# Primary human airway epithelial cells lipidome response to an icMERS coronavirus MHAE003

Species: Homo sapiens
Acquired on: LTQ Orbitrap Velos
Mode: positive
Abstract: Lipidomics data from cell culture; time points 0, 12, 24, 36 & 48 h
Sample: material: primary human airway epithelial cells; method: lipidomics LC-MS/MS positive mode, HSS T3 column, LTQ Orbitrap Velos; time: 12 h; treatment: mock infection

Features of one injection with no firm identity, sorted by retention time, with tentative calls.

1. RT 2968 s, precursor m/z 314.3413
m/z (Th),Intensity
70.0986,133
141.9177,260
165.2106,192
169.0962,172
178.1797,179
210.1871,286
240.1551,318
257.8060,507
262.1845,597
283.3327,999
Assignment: Ion formula probably C20H44NO+. A better scan would help confirm this. Some main peaks are unassigned, so the spectrum may be mixed.

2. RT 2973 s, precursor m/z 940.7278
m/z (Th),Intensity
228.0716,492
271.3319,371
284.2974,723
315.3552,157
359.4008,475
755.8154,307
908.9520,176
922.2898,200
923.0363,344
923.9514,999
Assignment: Composition C50H102NO14+; not identified further. A better scan would help confirm this. Some main peaks are unassigned, so the spectrum may be mixed.

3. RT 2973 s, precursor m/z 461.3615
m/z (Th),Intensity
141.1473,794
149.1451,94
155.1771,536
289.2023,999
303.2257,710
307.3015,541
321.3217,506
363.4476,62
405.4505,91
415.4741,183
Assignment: Composition C29H49O4+; not identified further. A better scan would help confirm this. Some main peaks are unassigned, so the spectrum may be mixed.

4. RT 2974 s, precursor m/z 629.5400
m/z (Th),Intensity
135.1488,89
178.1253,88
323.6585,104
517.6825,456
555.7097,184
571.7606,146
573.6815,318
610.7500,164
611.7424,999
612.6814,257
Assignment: Ion formula probably C41H71O4+. What was isolated is the M+2 isotope of that ion.

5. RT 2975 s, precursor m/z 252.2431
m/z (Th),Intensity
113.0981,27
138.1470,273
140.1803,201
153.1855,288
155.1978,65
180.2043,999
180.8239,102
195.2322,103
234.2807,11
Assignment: Composition C15H30N3+; not identified further. A better scan would help confirm this. Some main peaks are unassigned, so the spectrum may be mixed.

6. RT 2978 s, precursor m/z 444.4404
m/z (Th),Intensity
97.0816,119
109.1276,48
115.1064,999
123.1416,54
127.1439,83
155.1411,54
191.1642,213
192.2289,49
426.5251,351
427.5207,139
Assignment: Ion formula probably C27H58NO3+. Some main peaks are unassigned, so the spectrum may be mixed.

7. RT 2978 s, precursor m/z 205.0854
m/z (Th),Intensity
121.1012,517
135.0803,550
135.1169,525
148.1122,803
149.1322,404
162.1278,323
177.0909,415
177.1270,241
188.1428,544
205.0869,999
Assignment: Ion formula probably C12H13O3+. This spectrum alone may not be enough to confirm it.

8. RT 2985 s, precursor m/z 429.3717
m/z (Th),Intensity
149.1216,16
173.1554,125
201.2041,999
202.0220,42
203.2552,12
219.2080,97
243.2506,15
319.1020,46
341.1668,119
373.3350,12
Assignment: Ion formula probably C29H49O2+. A better scan would help confirm this.

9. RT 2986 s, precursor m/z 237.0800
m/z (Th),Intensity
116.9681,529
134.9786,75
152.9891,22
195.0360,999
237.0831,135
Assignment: Probably not a sample metabolite as such: calcium adduct ion, CaC8H21O3S+.

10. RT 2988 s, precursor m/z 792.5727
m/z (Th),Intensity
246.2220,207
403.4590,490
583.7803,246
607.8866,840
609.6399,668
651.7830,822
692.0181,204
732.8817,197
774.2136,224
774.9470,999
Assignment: Ion formula probably C42H83NO10P+. Some main peaks are unassigned, so the spectrum may be mixed.

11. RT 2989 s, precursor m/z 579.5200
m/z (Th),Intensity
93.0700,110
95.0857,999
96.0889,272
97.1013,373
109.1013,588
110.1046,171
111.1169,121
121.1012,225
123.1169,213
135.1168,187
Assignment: Fragments with one fitting formula: 135.1168 C10H15+, 123.1169 C9H15+, 121.1012 C9H13+, 111.1169 C8H15+, 109.1013 C8H13+, 97.1013 C7H13+, 95.0857 C7H11+, 93.0700 C7H9+. No confident formula. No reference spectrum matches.

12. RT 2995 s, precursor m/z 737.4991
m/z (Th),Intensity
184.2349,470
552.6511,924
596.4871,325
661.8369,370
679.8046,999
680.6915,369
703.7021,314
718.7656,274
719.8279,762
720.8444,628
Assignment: Ion formula probably C37H74N2O10P+. A better scan would help confirm this. Some main peaks are unassigned, so the spectrum may be mixed.

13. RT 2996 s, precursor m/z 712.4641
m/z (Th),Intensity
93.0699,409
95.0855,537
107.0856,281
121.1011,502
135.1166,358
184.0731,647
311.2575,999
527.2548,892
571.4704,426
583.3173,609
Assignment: Fragments with one fitting formula: 135.1166 C10H15+, 121.1011 C9H13+, 107.0856 C8H11+, 95.0855 C7H11+, 93.0699 C7H9+. No confident formula. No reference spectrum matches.

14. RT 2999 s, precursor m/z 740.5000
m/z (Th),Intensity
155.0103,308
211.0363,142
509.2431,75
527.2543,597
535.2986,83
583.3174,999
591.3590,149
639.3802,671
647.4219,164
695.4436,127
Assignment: Mass differences fit C2H7N to 695.4436. No confident formula. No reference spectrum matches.

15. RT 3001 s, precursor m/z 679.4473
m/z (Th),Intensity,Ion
184.0732,127,
439.2034,193,C26H32O4P+
455.1975,85,C26H32O5P+
493.2503,70,C30H38O4P+
495.2654,292,C30H40O4P+
511.2605,999,C30H40O5P+
549.3120,78,C34H46O4P+
551.3281,91,C34H48O4P+
567.3229,720,C34H48O5P+
623.3851,175,C38H56O5P+ (loss of C4H8)
Assignment: Ion formula probably C42H64O5P+.
Chance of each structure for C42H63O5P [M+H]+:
- CC(C)(C)c1ccc(OP(=O)(Oc2ccc(C(C)(C)C)cc2C(C)(C)C)Oc2ccc(C(C)(C)CO)cc2C(C)(C)C)c(C(C)(C)C)c1 (in silico) (0.14)
- other (0.86)

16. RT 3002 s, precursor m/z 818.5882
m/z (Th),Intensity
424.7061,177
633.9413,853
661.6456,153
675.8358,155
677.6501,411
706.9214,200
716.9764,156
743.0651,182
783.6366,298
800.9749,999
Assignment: Ion formula probably C44H85NO10P+. Some main peaks are unassigned, so the spectrum may be mixed.

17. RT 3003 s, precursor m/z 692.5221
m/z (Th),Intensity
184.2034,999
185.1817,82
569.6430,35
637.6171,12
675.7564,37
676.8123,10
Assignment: Ion formula probably C37H75NO8P+. Some main peaks are unassigned, so the spectrum may be mixed.

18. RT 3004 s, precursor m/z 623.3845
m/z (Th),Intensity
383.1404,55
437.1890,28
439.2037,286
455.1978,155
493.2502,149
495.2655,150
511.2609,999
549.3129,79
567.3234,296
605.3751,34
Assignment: Mass differences fit C4H8 to 567.3234. Ranked ion formulas (unconfirmed): C45H51O2+ (100% of fragment height); C38H56O5P+ (100% of fragment height). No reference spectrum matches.

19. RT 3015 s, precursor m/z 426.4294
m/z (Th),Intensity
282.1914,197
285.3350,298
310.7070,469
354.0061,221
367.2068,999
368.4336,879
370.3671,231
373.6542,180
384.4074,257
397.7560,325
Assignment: Composition C27H56NO2+; not identified further. A better scan would help confirm this. Some main peaks are unassigned, so the spectrum may be mixed.

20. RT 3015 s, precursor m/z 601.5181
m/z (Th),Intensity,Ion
93.0699,306,C7H9+
95.0856,487,C7H11+
97.1013,145,C7H13+
107.0856,216,C8H11+
109.1012,277,C8H13+
121.1012,265,C9H13+
135.1168,159,C10H15+
177.1637,212,C13H21+
341.3047,999,C21H41O3+
601.5181,479,C39H69O4+ precursor
Assignment: Ion formula probably C39H69O4+.

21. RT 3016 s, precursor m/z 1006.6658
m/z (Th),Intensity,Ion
97.0285,25,
145.0495,21,
252.2685,118,C17H34N+
256.2634,25,
264.2686,999,C18H34N+
282.2792,136,C18H36NO+
490.4982,31,
502.4982,60,C34H64NO+
504.5140,69,C34H66NO+
520.5084,115,
Assignment: Tentatively iGb3Cer d18:1/16:0, CCCCCCCCCCCCCC=CC(O)C(COC1OC(CO)C(OC2OC(CO)C(O)C(OC3OC(CO)C(O)C(O)C3O)C2O)C(O)C1O)NC(=O)CCCCCCCCCCCCCCC or a related isomer (C52H97NO18, [M+H-H2O]+).
Chance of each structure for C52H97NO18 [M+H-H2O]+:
- CCCCCCCCCCCCCC=CC(O)C(COC1OC(CO)C(OC2OC(CO)C(OC3OC(CO)C(O)C(O)C3O)C(O)C2O)C(O)C1O)NC(=O)CCCCCCCCCCCCCCC (0.24)
- iGb3Cer d18:1/16:0, CCCCCCCCCCCCCC=CC(O)C(COC1OC(CO)C(OC2OC(CO)C(O)C(OC3OC(CO)C(O)C(O)C3O)C2O)C(O)C1O)NC(=O)CCCCCCCCCCCCCCC (0.06)
- CCCCCCCCCCCCCC=CC(O)C(COC1OC(COC2OC(COC3OC(CO)C(O)C(O)C3O)C(O)C(O)C2O)C(O)C(O)C1O)NC(=O)CCCCCCCCCCCCCCC (0.04)
- other (0.66)

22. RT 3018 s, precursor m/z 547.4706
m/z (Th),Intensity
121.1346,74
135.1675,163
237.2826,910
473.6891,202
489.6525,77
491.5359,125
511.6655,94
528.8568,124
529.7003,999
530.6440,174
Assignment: Composition C35H63O4+; not identified further. A better scan would help confirm this.

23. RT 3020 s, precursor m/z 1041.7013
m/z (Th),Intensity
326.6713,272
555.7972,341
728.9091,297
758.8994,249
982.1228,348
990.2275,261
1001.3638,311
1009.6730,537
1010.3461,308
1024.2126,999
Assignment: Ion formula probably C52H101N2O18+. This ion alone may not settle the call. Some main peaks are unassigned, so the spectrum may be mixed.

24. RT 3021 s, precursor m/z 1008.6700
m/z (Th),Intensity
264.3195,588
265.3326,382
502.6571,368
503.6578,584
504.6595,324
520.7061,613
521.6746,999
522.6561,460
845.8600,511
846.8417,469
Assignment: Ion formula probably C52H96NO17+. What was isolated is the M+2 isotope of that ion.

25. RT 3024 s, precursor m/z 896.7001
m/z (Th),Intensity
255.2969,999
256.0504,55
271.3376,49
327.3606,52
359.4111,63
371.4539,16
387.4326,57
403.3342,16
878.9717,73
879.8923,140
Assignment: Ion formula probably C48H98NO13+. A better scan would help confirm this. Some main peaks are unassigned, so the spectrum may be mixed.

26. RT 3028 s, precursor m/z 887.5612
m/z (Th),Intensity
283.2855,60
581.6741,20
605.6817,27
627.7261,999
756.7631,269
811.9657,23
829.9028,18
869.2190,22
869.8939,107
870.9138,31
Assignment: Ion formula probably C47H84O13P+. A better scan would help confirm this. Some main peaks are unassigned, so the spectrum may be mixed.

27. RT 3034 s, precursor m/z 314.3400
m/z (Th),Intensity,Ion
69.0229,50,
83.1140,35,
243.3000,82,
254.1778,266,
254.7884,49,
269.2221,146,
278.3209,120,
279.0743,37,
297.3175,999,C20H41O+ (loss of NH3)
298.2321,81,
Assignment: Ion formula probably C20H44NO+. A better scan would help confirm this.

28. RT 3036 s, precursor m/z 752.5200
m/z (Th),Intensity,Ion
124.9999,11,
146.9818,307,
184.0733,999,C5H15NO4P+
439.2223,16,
547.4721,128,C35H63O4+
569.4539,429,
693.4462,202,C39H66O8P+ (loss of C3H9N)
752.5121,97,
Assignment: Ion formula probably C42H75NO8P+.

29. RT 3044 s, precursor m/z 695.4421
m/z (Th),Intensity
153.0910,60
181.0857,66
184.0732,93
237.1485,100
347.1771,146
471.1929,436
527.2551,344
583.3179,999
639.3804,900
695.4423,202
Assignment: Mass differences fit C4H8 to 639.3804. Ranked ion formulas (unconfirmed): C44H59N2O5+ (98% of fragment height). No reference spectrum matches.

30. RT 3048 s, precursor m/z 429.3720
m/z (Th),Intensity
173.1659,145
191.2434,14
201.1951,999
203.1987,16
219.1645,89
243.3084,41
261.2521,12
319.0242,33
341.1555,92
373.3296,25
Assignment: Ion formula probably C29H49O2+. A better scan would help confirm this.

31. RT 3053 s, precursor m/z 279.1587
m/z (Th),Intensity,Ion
149.0877,138,
205.0852,999,C12H13O3+ (loss of C4H10O)
207.2409,44,
222.2411,26,
Assignment: Likely formula C16H22O4 ([M+H]+, ion C16H23O4+).

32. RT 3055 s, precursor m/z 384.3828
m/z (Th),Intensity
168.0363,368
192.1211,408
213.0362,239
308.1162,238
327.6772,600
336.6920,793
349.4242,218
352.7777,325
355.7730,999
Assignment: Ion formula probably C24H50NO2+. Some main peaks are unassigned, so the spectrum may be mixed.

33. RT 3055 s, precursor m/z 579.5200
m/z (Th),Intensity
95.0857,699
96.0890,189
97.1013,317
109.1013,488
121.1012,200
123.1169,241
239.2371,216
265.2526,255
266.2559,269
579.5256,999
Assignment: Fragments with one fitting formula: 123.1169 C9H15+, 121.1012 C9H13+, 109.1013 C8H13+, 97.1013 C7H13+, 95.0857 C7H11+. No confident formula. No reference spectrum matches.

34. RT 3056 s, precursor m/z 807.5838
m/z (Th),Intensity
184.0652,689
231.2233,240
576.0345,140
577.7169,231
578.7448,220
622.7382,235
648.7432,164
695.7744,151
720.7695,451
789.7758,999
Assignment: Ion formula probably C42H84N2O10P+. A better scan would help confirm this. Some main peaks are unassigned, so the spectrum may be mixed.
